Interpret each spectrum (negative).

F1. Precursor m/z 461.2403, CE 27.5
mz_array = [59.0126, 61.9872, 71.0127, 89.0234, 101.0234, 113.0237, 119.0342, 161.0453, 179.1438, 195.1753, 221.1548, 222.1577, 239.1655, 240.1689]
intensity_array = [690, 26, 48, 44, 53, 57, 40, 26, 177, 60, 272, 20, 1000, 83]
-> Formula candidates: C23H33N4O6- (85% of fragment height).

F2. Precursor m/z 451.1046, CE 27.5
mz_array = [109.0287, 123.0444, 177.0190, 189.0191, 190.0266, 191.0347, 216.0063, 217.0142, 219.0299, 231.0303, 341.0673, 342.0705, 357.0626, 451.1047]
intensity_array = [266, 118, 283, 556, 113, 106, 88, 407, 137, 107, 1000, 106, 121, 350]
annotation = ["C6H5O2-", "C7H7O2-", "C9H5O4-", "", "C10H6O4-•", "C10H7O4-", "", "", "C11H7O5-", "C12H7O5-", "C18H13O7-", "", "C18H13O8-", "precursor"]
-> C24H19O9-; most likely C24H20O9 as [M-H]-. No structure assigned. Likely class: Flavonoids.
Possible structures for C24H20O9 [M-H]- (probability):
Cinchonain-Ib, O=C1CC(c2ccc(O)c(O)c2)c2c(cc(O)c3c2OC(c2ccc(O)c(O)c2)C(O)C3)O1 0.30
cinchonain Id, O=C1CC(c2ccc(O)c(O)c2)c2c(O)cc3c(c2O1)CC(O)C(c1ccc(O)c(O)c1)O3 0.21
O=C1CC(c2ccc(O)c(O)c2)c2c(cc3c(c2O)CC(O)C(c2ccc(O)c(O)c2)O3)O1 0.05
none of these 0.44

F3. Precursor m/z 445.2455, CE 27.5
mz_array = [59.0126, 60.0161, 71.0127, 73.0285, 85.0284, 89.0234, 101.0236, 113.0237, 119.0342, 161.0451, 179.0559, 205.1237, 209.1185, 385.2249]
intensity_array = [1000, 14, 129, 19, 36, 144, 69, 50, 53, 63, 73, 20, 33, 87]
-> Formula candidates: C23H33N4O5- (84% of fragment height).

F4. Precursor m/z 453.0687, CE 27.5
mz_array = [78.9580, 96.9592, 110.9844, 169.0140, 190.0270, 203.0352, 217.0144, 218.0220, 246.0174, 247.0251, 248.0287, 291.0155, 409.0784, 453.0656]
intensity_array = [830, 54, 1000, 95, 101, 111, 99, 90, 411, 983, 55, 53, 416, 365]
annotation = ["", "", "", "C7H5O5-", "C10H6O4-•", "C11H7O4-", "", "", "", "C12H7O6-", "", "C13H7O8-", "C18H17O11-", "precursor"]
-> C19H17O13-; most likely C19H18O13 as [M-H]-. No structure assigned.

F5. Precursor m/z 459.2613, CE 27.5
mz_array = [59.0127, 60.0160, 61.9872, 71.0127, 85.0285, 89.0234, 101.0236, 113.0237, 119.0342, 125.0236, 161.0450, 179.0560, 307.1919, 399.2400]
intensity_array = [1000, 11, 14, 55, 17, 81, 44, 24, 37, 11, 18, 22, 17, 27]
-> Formula candidates: C24H35N4O5- (88% of fragment height).

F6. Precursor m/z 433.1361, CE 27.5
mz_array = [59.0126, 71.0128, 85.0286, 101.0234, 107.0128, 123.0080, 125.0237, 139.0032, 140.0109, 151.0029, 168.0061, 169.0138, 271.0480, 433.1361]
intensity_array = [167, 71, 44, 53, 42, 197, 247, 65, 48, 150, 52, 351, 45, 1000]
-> Formula candidates: C19H21N4O8- (100% of fragment height).

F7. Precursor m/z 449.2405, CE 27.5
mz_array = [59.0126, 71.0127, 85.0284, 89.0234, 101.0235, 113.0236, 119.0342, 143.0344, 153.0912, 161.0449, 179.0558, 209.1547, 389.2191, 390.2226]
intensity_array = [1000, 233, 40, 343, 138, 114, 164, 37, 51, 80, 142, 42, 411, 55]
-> Losses from the precursor: C2H4O2 to 389.2191. Formula candidates: C22H33N4O6- (88% of fragment height).

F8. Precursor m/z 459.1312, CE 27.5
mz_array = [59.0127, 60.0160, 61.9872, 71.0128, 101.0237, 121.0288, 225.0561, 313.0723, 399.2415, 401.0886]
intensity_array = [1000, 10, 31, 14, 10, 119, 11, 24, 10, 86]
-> Formula candidates: C24H19N4O6- (85% of fragment height). Top candidate: [M-H]- of C24H20N4O6. Assuming C24H19N4O6-: main product ions: 401.0886 C21H13N4O5-, 121.0288 C7H5O2-.

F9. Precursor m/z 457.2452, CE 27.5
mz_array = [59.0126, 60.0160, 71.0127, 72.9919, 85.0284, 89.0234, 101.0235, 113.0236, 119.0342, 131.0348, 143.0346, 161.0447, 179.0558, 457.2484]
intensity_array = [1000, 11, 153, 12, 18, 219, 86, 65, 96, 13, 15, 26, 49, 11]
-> Formula candidates: C24H33N4O5- (88% of fragment height).

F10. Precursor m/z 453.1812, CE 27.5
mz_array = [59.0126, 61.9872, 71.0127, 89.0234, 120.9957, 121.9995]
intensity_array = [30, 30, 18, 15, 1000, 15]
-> Formula candidates: C20H29N4O6S- (90% of fragment height).

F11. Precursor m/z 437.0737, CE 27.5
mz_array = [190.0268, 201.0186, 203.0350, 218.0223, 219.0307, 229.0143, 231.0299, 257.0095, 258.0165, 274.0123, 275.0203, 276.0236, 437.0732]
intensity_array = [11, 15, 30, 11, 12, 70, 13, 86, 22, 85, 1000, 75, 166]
annotation = ["", "", "", "", "", "", "", "", "", "", "C13H7O7-", "", "precursor"]
-> [M-H]- of C19H18O12; a weak lead is O=c1c2cc(O)c(O)cc2oc2c(OC3OC(CO)C(O)C(O)C3O)c(O)cc(O)c12 or something close to it.

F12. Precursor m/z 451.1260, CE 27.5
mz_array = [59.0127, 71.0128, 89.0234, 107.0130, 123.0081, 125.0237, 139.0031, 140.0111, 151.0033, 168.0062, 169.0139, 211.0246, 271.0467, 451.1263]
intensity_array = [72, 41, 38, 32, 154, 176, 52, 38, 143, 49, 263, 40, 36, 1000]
annotation = ["", "", "", "", "", "C6H5O3-", "", "C6H4O4-•", "", "C7H4O5-•", "C7H5O5-", "C9H7O6-", "C11H11O8-", "precursor"]
-> [M-H]- of C21H24O11; a weak lead is 6'-O-Galloylsalidroside, O=C(OCC1OC(OCCc2ccc(O)cc2)C(O)C(O)C1O)c1cc(O)c(O)c(O)c1 or something close to it.
Possible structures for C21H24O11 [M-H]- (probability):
6'-O-Galloylsalidroside, O=C(OCC1OC(OCCc2ccc(O)cc2)C(O)C(O)C1O)c1cc(O)c(O)c(O)c1 0.10
O=C(OCC1OC(Oc2ccc(CCO)cc2)C(O)C(O)C1O)c1cc(O)c(O)c(O)c1 0.09
none of these 0.81

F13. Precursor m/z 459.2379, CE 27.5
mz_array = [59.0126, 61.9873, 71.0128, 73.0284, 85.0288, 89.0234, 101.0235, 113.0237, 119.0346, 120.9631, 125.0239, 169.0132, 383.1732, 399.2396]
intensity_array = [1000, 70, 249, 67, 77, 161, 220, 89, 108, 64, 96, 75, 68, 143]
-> Ion formula probably C26H35O7-.

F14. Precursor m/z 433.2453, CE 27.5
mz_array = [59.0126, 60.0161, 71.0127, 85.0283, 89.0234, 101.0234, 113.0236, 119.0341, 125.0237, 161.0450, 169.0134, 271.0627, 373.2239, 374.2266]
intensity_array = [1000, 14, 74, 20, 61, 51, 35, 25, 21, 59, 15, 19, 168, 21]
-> Losses from the precursor: C2H4O2 to 373.2239. Formula candidates: C22H33N4O5- (78% of fragment height).

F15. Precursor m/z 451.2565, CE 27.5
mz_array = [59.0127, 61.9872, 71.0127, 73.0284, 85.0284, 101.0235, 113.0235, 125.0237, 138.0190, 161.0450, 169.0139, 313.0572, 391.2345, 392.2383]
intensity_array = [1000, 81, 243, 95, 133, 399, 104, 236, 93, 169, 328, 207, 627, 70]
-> Formula candidates: C22H35N4O6- (87% of fragment height).

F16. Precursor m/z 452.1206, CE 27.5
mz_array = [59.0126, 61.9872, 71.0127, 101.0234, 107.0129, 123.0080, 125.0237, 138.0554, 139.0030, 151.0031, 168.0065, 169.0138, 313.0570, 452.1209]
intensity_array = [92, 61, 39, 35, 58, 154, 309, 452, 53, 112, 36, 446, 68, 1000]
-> Not annotated.

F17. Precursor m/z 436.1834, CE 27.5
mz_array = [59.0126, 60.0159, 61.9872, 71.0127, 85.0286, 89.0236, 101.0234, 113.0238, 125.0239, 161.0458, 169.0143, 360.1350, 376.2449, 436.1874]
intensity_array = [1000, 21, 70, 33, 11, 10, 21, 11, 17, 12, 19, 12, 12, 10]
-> No confident match or formula.

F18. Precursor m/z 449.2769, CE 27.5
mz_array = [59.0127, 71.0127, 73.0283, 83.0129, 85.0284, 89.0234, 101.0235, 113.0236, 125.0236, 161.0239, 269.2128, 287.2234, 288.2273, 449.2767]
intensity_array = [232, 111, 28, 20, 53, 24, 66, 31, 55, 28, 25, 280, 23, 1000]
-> Losses from the precursor: C6H10O5 to 287.2234. Formula candidates: C23H37N4O5- (89% of fragment height).

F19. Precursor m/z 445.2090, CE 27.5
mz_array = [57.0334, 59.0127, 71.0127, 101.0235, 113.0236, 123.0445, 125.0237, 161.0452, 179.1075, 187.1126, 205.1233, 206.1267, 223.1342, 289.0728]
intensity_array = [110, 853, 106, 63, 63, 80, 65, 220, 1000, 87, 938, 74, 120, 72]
annotation = ["", "", "", "", "C5H5O3-", "C7H7O2-", "C6H5O3-", "C6H9O5-", "C11H15O2-", "C13H15O-", "C13H17O2-", "", "C13H19O3-", ""]
-> C21H33O10-; most likely C19H30O8 as [M+CH3COO]-. No structure assigned.

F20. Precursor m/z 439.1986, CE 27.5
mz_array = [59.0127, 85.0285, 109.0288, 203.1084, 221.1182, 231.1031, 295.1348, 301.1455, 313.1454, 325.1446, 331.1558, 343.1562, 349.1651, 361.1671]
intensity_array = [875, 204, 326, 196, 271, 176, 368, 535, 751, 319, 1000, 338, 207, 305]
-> Formula candidates: C23H27N4O5- (93% of fragment height). Top candidate: [M-H]- of C23H28N4O5. Assuming C23H27N4O5-: fragment formulas: 361.1671 C21H21N4O2-, 325.1446 C20H21O4-, 295.1348 C19H19O3-, 231.1031 C14H15O3-, 221.1182 C13H17O3-, 203.1084 C13H15O2-, 109.0288 C6H5O2-.

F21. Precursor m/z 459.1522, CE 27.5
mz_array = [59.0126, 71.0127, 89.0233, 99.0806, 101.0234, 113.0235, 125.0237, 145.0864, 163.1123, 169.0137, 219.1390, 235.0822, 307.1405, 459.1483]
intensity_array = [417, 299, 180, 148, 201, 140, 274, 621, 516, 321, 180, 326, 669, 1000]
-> Formula candidates: C21H23N4O8- (94% of fragment height).

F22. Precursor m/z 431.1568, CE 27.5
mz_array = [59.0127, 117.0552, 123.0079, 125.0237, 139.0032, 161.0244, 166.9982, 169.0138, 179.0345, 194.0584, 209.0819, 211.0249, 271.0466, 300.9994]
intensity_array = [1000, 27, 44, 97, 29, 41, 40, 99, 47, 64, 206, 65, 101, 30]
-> [M+CH3COO]- of C17H24O9; a weak lead is Syringin, COc1cc(C=CCO)cc(OC)c1OC1OC(CO)C(O)C(O)C1O or something close to it.

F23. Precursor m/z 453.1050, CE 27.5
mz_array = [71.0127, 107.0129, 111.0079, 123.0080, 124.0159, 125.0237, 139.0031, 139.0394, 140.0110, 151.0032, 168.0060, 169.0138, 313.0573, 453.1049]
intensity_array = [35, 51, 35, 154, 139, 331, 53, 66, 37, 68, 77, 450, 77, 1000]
annotation = ["", "", "C5H3O3-", "", "C6H4O3-•", "C6H5O3-", "", "C7H7O3-", "", "", "C7H4O5-•", "C7H5O5-", "C13H13O9-", "precursor"]
-> [M-H]- of C20H22O12; a weak lead is COc1cc(O)cc(OC2OC(COC(=O)c3cc(O)c(O)c(O)c3)C(O)C(O)C2O)c1 or something close to it. Likely class: Organooxygen compounds.

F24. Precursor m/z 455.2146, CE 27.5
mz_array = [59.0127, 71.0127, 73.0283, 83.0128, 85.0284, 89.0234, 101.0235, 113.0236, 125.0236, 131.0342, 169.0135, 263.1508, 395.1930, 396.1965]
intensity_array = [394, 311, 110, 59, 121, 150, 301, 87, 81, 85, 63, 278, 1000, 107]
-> Losses from the precursor: C2H4O2 to 395.1930. Formula candidates: C20H31N4O8- (87% of fragment height).

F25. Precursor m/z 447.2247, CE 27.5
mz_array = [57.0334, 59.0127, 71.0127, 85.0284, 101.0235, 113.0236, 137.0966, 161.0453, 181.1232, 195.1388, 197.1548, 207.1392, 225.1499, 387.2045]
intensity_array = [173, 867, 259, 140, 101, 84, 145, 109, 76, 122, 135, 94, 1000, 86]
annotation = ["", "", "", "", "C4H5O3-", "C5H5O3-", "C9H13O-", "C6H9O5-", "C11H17O2-", "C12H19O2-", "C12H21O2-", "C13H19O2-", "C13H21O3-", ""]
-> C21H35O10-; most likely C19H32O8 as [M+CH3COO]-. No structure assigned.

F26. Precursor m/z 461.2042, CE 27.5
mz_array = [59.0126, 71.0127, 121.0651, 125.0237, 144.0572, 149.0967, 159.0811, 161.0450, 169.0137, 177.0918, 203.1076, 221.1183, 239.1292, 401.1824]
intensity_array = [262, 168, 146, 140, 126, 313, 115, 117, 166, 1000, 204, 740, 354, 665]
annotation = ["", "", "C8H9O-", "C6H5O3-", "C10H8O-•", "C10H13O-", "C11H11O-", "C6H9O5-", "C7H5O5-", "C11H13O2-", "C13H15O2-", "C13H17O3-", "C13H19O4-", "C19H29O9-"]
-> C21H33O11-; most likely C19H30O9 as [M+CH3COO]-. No structure assigned.

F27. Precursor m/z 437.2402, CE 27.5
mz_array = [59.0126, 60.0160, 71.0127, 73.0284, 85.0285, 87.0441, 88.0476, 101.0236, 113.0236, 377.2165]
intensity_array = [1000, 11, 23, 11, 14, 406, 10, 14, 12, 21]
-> Formula candidates: C21H33N4O6- (86% of fragment height).

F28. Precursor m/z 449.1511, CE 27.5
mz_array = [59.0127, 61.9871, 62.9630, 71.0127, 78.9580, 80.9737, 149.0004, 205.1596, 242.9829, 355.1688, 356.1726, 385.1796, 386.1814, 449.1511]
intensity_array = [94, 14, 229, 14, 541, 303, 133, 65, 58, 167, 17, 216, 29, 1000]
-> C19H31O8P2-; most likely C19H32O8P2 as [M-H]-. No structure assigned.

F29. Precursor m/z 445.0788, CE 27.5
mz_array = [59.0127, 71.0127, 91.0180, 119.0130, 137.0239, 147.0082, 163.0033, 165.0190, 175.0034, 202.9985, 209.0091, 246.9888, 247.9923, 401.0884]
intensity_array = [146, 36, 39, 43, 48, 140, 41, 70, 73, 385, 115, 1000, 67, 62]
annotation = ["", "", "", "", "C7H5O3-", "", "", "C8H5O4-", "", "", "C9H5O6-", "", "", "C20H17O9-"]
-> C21H17O11-; most likely C21H18O11 as [M-H]-. No structure assigned.

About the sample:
Source given for the study: Vernicia fordii
Instrument: Q Exactive
Study: Reference metabolome of Vernicia fordii, several tissues, redundant spectra removed
